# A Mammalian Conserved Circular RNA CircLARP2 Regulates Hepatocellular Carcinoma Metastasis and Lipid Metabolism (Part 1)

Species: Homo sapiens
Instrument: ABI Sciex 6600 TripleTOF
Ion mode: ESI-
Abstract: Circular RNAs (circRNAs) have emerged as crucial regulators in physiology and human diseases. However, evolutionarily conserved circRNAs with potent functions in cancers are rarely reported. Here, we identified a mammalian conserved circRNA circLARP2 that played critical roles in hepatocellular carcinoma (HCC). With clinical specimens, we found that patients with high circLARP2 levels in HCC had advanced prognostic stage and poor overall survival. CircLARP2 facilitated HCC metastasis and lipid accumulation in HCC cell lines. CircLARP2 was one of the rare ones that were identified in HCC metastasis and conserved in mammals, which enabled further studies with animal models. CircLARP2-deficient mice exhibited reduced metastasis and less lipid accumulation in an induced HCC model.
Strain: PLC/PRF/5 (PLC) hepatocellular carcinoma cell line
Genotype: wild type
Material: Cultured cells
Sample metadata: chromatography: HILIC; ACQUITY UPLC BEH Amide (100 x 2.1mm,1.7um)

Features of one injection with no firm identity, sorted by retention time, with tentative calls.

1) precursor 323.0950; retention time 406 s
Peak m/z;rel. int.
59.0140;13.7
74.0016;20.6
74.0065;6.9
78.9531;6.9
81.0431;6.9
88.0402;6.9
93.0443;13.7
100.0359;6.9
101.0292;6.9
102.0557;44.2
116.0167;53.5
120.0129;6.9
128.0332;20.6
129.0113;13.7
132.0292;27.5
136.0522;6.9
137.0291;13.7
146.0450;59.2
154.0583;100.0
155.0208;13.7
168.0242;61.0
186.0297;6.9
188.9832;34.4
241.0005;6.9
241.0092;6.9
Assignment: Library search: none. No formula scored well. Small ions: 102.0557 C4H8NO2-, 88.0402 C3H6NO2-, 59.0140 C2H3O2-.

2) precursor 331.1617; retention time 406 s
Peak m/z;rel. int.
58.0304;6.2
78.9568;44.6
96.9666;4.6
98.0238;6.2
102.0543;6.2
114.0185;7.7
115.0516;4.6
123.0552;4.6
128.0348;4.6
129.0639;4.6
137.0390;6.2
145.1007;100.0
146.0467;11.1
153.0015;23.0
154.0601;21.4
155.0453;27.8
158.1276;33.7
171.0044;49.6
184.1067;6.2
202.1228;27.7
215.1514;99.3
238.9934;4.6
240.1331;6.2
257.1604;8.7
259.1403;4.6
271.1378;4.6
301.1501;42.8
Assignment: C13H23N4O6-; most likely C13H24N4O6 as [M-H]-. No structure assigned. Class: Polypeptides.
Chance of each structure for C13H24N4O6 [M-H]-: CC(=O)NCC(=O)NC(CO)C(=O)NC(CCCCN)C(=O)O (in silico), p=0.05; CC(=O)NC(CO)C(=O)NCC(=O)NC(CCCCN)C(=O)O (in silico), p=0.05; other, p=0.90
Peak formulas, by exact mass: 58.0304 C2H4NO-; 98.0238 C4H4NO2-; 114.0185 C4H4NO3-; 115.0516 C4H7N2O2-; 123.0552 C6H7N2O-; 128.0348 C5H6NO3-; 146.0467 C5H8NO4-; 155.0453 C6H7N2O3-; 171.0044 C5H3N2O5-; 215.1514 C9H19N4O2-; 257.1604 C11H21N4O3-; 259.1403 C10H19N4O4-; 301.1501 C12H21N4O5-

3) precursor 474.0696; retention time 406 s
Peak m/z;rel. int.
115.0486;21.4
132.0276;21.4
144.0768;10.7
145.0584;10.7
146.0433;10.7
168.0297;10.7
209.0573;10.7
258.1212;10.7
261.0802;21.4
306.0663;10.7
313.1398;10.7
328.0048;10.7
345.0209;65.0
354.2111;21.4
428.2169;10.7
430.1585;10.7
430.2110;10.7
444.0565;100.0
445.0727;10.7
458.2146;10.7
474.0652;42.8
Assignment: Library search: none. No formula scored well. Losses from the precursor: CH2O to 444.0565. Small ions: 144.0768 C5H10N3O2-.
